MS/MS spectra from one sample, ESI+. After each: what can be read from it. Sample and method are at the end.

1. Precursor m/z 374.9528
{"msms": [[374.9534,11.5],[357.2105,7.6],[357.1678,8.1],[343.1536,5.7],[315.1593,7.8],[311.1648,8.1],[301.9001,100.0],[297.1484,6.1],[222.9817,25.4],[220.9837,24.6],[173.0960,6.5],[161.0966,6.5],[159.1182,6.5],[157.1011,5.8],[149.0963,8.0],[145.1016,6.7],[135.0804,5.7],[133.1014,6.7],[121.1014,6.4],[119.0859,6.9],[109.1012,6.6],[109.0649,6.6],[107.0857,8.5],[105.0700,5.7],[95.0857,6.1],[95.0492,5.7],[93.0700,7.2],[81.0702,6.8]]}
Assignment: Tentative formulas, best first: C16H9BrClN2O2+, score 0.17. Small ions: 173.0960 C12H13O+, 157.1011 C12H13+, 149.0963 C10H13O+, 145.1016 C11H13+, 135.0804 C9H11O+, 133.1014 C10H13+, 121.1014 C9H13+, 119.0859 C9H11+, 109.1012 C8H13+, 109.0649 C7H9O+, 107.0857 C8H11+, 105.0700 C8H9+, 95.0857 C7H11+, 95.0492 C6H7O+, 93.0700 C7H9+, 81.0702 C6H9+. Retention 8.8 min.

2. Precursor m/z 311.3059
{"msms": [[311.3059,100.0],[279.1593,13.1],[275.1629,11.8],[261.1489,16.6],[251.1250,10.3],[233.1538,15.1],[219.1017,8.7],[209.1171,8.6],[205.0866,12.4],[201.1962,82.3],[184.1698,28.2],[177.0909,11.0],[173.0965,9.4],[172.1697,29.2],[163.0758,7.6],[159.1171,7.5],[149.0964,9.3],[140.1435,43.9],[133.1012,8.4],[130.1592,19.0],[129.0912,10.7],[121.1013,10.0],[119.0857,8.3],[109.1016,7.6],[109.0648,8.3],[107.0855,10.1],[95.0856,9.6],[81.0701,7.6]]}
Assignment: Ion C19H39N2O+, likely [M+H]+ of C19H38N2O; structure open. Retention 8.9 min.
Peaks:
  m/z 311.3059 precursor
  m/z 201.1962 C11H25N2O+
  m/z 184.1698 C11H22NO+
  m/z 172.1697 C10H22NO+
  m/z 159.1171 C12H15+
  m/z 149.0964 C10H13O+
  m/z 140.1435 C9H18N+
  m/z 133.1012 C10H13+
  m/z 130.1592 C8H20N+
  m/z 121.1013 C9H13+
  m/z 119.0857 C9H11+
  m/z 109.1016 C8H13+
  m/z 109.0648 C7H9O+
  m/z 107.0855 C8H11+
  m/z 95.0856 C7H11+
  m/z 81.0701 C6H9+

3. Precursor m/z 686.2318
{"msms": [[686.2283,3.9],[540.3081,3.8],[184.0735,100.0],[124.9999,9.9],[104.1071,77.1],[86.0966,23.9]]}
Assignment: Small ions: 104.1071 C5H14NO+, 86.0966 C5H12N+. Commonly read as 104.1071 (choline), though other structures fit. Retention 8.9 min.

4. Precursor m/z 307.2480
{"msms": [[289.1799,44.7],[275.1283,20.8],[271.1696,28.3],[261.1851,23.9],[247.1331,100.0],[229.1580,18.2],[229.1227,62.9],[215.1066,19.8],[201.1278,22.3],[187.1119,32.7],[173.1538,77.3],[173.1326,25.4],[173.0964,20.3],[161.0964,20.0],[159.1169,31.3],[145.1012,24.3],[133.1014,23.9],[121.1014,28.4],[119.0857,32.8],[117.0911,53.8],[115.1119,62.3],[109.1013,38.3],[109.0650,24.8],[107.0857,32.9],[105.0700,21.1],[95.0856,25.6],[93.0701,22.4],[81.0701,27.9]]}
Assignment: Ion C16H35O5+, likely [M+H]+ of C16H34O5; structure open. Retention 9.0 min.
Possible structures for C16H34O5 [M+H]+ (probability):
  CCCCOCC(C)OCC(C)OCC(C)OCC(C)O (0.09)
  2-[2-[2-(2-butoxypropoxy)propoxy]propoxy]propan-1-ol, CCCCOC(C)COC(C)COC(C)COC(C)CO (0.04)
  none of these (0.87)
Peaks:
  m/z 173.1538 C10H21O2+
  m/z 159.1169 C12H15+
  m/z 145.1012 C11H13+
  m/z 133.1014 C10H13+
  m/z 121.1014 C9H13+
  m/z 119.0857 C9H11+
  m/z 117.0911 C6H13O2+
  m/z 115.1119 C7H15O+
  m/z 109.1013 C8H13+
  m/z 109.0650 C7H9O+
  m/z 107.0857 C8H11+
  m/z 105.0700 C8H9+
  m/z 95.0856 C7H11+
  m/z 93.0701 C7H9+
  m/z 81.0701 C6H9+

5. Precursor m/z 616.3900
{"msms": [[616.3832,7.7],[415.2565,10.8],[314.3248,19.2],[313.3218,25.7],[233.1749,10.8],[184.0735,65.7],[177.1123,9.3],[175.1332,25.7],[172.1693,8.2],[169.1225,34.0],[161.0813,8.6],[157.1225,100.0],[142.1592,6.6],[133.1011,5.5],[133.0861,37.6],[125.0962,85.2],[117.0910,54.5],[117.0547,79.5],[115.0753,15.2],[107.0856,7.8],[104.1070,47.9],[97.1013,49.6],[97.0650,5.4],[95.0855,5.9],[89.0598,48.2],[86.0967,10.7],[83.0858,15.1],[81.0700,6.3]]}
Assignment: Tentative formulas, best first: C28H58NO13+, score 0.36. Small ions: 172.1693 C10H22NO+, 169.1225 C10H17O2+, 161.0813 C7H13O4+, 157.1225 C9H17O2+, 142.1592 C9H20N+, 133.1011 C10H13+, 133.0861 C6H13O3+, 125.0962 C8H13O+, 117.0910 C6H13O2+, 117.0547 C5H9O3+, 115.0753 C6H11O2+, 107.0856 C8H11+, 104.1070 C5H14NO+, 97.1013 C7H13+, 97.0650 C6H9O+, 95.0855 C7H11+, 89.0598 C4H9O2+, 86.0967 C5H12N+, 83.0858 C6H11+, 81.0700 C6H9+. Commonly read as 133.0861 (polyethylene glycol unit), 104.1070 (choline), 89.0598 (polyethylene glycol unit), though other structures fit. Retention 9.0 min.

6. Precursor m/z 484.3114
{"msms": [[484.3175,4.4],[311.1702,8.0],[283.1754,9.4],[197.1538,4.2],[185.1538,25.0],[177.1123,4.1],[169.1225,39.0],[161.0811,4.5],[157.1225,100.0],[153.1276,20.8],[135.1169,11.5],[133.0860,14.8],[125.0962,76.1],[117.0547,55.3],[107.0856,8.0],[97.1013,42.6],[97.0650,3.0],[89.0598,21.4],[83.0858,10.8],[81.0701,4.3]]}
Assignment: Ion C22H46NO10+, likely [M+NH4]+ of C22H42O10; structure open. Retention 9.0 min.
Peaks:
  m/z 484.3175 precursor
  m/z 311.1702 C13H27O8+
  m/z 283.1754 C12H27O7+
  m/z 197.1538 C12H21O2+
  m/z 185.1538 C11H21O2+
  m/z 177.1123 C8H17O4+
  m/z 169.1225 C10H17O2+
  m/z 161.0811 C7H13O4+
  m/z 157.1225 C9H17O2+
  m/z 153.1276 C10H17O+
  m/z 135.1169 C10H15+
  m/z 133.0860 C6H13O3+
  m/z 125.0962 C8H13O+
  m/z 117.0547 C5H9O3+
  m/z 107.0856 C8H11+
  m/z 97.1013 C7H13+
  m/z 89.0598 C4H9O2+
  m/z 83.0858 C6H11+
  m/z 81.0701 C6H9+

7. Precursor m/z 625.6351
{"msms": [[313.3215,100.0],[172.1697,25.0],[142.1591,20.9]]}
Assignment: Tentative composition C38H81N4O2+. Retention 9.1 min.
Peaks:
  m/z 313.3215 C19H41N2O+
  m/z 172.1697 C10H22NO+
  m/z 142.1591 C9H20N+

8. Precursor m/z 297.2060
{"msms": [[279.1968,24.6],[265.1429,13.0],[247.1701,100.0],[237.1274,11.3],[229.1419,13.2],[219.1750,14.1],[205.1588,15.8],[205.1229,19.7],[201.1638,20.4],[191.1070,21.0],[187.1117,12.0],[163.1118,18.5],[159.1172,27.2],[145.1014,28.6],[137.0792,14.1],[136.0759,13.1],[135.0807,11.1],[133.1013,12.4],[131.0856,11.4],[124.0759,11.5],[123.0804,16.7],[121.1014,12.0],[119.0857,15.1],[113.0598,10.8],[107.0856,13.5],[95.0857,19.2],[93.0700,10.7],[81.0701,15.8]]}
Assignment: Ion C17H29O4+, likely [M+H]+ of C17H28O4; structure open. Retention 9.1 min.
Peaks:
  m/z 279.1968 C17H27O3+
  m/z 247.1701 C16H23O2+
  m/z 219.1750 C15H23O+
  m/z 205.1588 C14H21O+
  m/z 201.1638 C15H21+
  m/z 163.1118 C11H15O+
  m/z 159.1172 C12H15+
  m/z 145.1014 C11H13+
  m/z 135.0807 C9H11O+
  m/z 133.1013 C10H13+
  m/z 131.0856 C10H11+
  m/z 123.0804 C8H11O+
  m/z 121.1014 C9H13+
  m/z 119.0857 C9H11+
  m/z 113.0598 C6H9O2+
  m/z 107.0856 C8H11+
  m/z 95.0857 C7H11+
  m/z 93.0700 C7H9+
  m/z 81.0701 C6H9+

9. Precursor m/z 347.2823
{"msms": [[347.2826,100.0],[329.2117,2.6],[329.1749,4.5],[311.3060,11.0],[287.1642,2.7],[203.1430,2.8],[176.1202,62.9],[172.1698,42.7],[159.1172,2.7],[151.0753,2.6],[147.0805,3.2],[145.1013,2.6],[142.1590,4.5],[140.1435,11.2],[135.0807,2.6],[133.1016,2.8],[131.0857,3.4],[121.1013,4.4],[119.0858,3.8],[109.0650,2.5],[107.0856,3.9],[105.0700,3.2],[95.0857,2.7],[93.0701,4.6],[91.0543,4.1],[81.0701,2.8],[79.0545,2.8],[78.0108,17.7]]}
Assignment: Precursor loses HCl to 311.3060. Small ions: 172.1698 C10H22NO+, 142.1590 C9H20N+, 140.1435 C9H18N+, 131.0857 C10H11+, 121.1013 C9H13+, 119.0858 C9H11+, 107.0856 C8H11+, 105.0700 C8H9+, 93.0701 C7H9+, 91.0543 C7H7+. Retention 9.1 min.

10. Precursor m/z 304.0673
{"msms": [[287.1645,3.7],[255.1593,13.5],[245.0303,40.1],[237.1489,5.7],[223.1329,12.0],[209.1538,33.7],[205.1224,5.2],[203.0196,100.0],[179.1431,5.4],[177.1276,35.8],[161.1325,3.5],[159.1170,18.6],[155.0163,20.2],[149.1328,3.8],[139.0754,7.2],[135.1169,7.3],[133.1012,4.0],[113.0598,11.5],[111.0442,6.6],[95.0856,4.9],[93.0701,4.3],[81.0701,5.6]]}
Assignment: Small ions: 113.0598 C6H9O2+, 111.0442 C6H7O2+, 81.0701 C6H9+. Retention 9.2 min.

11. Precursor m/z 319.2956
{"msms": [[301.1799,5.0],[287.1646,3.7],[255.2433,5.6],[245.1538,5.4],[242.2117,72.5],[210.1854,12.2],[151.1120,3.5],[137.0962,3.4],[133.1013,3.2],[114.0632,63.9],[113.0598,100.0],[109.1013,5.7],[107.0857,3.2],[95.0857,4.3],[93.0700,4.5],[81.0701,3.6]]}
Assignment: Small ions: 113.0598 C6H9O2+, 109.1013 C8H13+. Retention 9.2 min.

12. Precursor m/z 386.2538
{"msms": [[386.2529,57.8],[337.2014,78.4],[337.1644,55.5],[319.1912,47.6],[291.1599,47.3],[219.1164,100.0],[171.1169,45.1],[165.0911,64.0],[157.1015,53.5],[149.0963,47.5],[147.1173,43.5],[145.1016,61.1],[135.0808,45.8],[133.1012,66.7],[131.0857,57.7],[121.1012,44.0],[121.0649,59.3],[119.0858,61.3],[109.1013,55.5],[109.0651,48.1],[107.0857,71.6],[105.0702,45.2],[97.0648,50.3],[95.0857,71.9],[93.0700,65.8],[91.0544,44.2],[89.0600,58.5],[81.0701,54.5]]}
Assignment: Tentative composition C20H36NO6+. Retention 9.3 min.
Peaks:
  m/z 386.2529 precursor
  m/z 337.2014 C19H29O5+
  m/z 319.1912 C19H27O4+
  m/z 291.1599 C17H23O4+
  m/z 171.1169 C13H15+
  m/z 165.0911 C10H13O2+
  m/z 157.1015 C12H13+
  m/z 149.0963 C10H13O+
  m/z 147.1173 C11H15+
  m/z 145.1016 C11H13+
  m/z 135.0808 C9H11O+
  m/z 133.1012 C10H13+
  m/z 131.0857 C10H11+
  m/z 121.1012 C9H13+
  m/z 121.0649 C8H9O+
  m/z 119.0858 C9H11+
  m/z 109.1013 C8H13+
  m/z 109.0651 C7H9O+
  m/z 107.0857 C8H11+
  m/z 105.0702 C8H9+
  m/z 97.0648 C6H9O+
  m/z 95.0857 C7H11+
  m/z 93.0700 C7H9+
  m/z 91.0544 C7H7+
  m/z 89.0600 C4H9O2+
  m/z 81.0701 C6H9+

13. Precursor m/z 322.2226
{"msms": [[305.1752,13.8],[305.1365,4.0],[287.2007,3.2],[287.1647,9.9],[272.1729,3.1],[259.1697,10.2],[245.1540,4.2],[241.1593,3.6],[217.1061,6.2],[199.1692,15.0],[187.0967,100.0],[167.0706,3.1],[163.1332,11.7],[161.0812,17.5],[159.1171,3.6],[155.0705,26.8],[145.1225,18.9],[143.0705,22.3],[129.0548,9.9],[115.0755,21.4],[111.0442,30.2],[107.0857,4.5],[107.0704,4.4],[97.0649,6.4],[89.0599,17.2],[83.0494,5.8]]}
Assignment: Ion C15H32NO6+, likely [M+NH4]+ of C15H28O6; structure open. Class: Fatty Acyls. Retention 9.3 min.
Peaks:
  m/z 199.1692 C12H23O2+
  m/z 163.1332 C8H19O3+
  m/z 161.0812 C7H13O4+
  m/z 155.0705 C8H11O3+
  m/z 145.1225 C8H17O2+
  m/z 143.0705 C7H11O3+
  m/z 129.0548 C6H9O3+
  m/z 115.0755 C6H11O2+
  m/z 111.0442 C6H7O2+
  m/z 107.0857 C8H11+
  m/z 107.0704 C4H11O3+
  m/z 97.0649 C6H9O+
  m/z 89.0599 C4H9O2+
  m/z 83.0494 C5H7O+

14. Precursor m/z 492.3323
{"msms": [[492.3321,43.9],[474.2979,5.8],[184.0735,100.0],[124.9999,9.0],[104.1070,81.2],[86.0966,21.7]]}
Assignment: Tentative formulas, best first: C28H46NO6+, score 0.88. Assuming C28H46NO6+: main product ions: 104.1070 C5H14NO+, 86.0966 C5H12N+. Retention 9.3 min.

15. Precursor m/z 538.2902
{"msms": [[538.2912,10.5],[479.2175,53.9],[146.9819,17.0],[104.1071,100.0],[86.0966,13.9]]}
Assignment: A weak lead: LPC 18:4, C26H46NO7P, [M+Na]+. Retention 9.3 min.
Peaks:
  m/z 538.2912 precursor
  m/z 479.2175 C23H37NaO7P+
  m/z 146.9819 C2H5NaO4P+
  m/z 104.1071 C5H14NO+
  m/z 86.0966 C5H12N+

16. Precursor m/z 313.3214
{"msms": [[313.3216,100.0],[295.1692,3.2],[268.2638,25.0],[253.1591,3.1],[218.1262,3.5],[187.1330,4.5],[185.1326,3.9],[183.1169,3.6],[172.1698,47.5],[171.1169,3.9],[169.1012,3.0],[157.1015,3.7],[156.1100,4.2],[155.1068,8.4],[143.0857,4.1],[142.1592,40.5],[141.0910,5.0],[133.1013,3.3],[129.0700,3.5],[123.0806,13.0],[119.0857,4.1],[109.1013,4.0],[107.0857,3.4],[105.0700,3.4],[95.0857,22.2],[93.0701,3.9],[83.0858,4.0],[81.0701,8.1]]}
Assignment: Ion C19H41N2O+, likely [M+H]+ of C19H40N2O; structure open. Retention 9.3 min.
Peaks:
  m/z 313.3216 precursor
  m/z 268.2638 C17H34NO+
  m/z 172.1698 C10H22NO+
  m/z 142.1592 C9H20N+
  m/z 133.1013 C10H13+
  m/z 123.0806 C8H11O+
  m/z 119.0857 C9H11+
  m/z 109.1013 C8H13+
  m/z 107.0857 C8H11+
  m/z 105.0700 C8H9+
  m/z 95.0857 C7H11+
  m/z 93.0701 C7H9+
  m/z 83.0858 C6H11+
  m/z 81.0701 C6H9+

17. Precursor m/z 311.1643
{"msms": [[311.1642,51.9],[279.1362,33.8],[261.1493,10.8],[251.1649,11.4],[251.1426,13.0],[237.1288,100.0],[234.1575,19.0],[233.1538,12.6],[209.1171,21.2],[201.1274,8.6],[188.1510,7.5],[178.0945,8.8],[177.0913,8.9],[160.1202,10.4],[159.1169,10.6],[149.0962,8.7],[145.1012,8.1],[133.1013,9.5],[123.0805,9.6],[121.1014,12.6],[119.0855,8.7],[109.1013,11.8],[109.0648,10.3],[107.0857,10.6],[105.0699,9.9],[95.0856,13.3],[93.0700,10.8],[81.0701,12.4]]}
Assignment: Composition C20H23O3+; not identified further. Retention 9.6 min.

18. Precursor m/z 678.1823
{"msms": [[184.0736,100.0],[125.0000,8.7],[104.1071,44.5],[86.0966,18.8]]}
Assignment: Small ions: 104.1071 C5H14NO+, 86.0966 C5H12N+. Commonly read as 104.1071 (choline), though other structures fit. Retention 9.6 min.

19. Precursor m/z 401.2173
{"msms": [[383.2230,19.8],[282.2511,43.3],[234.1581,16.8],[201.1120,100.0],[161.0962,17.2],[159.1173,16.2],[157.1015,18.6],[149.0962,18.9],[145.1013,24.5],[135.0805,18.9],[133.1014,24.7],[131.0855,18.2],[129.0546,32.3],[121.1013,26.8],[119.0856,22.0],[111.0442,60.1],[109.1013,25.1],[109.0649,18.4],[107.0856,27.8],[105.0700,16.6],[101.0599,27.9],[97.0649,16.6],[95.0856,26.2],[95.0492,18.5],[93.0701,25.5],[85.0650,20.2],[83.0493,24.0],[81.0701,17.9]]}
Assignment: Possibly a dimer of the ion at 201.1120. Small ions: 159.1173 C12H15+, 157.1015 C12H13+, 149.0962 C10H13O+, 145.1013 C11H13+, 135.0805 C9H11O+, 133.1014 C10H13+, 131.0855 C10H11+, 129.0546 C6H9O3+, 121.1013 C9H13+, 119.0856 C9H11+, 111.0442 C6H7O2+, 109.1013 C8H13+, 109.0649 C7H9O+, 107.0856 C8H11+, 105.0700 C8H9+, 101.0599 C5H9O2+, 97.0649 C6H9O+, 95.0856 C7H11+, 95.0492 C6H7O+, 93.0701 C7H9+, 85.0650 C5H9O+, 83.0493 C5H7O+, 81.0701 C6H9+. Retention 9.7 min.

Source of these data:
Source given for the study: Ocean Environmental Samples
MS platform: Q Exactive
Study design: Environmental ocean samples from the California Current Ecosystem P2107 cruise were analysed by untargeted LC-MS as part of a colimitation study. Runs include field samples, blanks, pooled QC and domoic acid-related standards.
Method: Q Exactive
Project: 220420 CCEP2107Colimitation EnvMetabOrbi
Keywords: Ocean
